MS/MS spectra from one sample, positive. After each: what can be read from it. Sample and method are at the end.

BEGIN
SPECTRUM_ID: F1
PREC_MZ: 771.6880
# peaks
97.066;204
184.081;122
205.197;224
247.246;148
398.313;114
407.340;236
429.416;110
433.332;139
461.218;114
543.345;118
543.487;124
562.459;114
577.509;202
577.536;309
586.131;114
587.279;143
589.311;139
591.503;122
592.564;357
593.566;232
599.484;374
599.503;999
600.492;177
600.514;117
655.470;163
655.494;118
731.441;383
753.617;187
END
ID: Tentative composition C50H91O5+. It comes off at 508 s.

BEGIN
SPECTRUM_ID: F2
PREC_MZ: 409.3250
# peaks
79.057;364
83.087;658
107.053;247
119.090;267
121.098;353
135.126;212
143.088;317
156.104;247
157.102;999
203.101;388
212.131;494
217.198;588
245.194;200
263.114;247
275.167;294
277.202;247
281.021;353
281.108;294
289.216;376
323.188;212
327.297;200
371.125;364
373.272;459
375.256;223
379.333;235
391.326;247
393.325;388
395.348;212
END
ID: No annotation. It comes off at 514 s.

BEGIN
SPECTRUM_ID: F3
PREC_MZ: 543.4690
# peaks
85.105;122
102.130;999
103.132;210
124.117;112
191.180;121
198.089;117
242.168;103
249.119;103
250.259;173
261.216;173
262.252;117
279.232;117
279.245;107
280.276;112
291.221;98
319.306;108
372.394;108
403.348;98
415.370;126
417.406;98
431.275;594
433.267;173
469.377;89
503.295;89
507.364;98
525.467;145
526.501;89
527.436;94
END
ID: Not annotated. It comes off at 507 s.

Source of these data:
Mass spectrometer: Xevo TQ MS
Run type: blank
Study: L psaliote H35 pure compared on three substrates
Keywords: Hyperparasite fungi
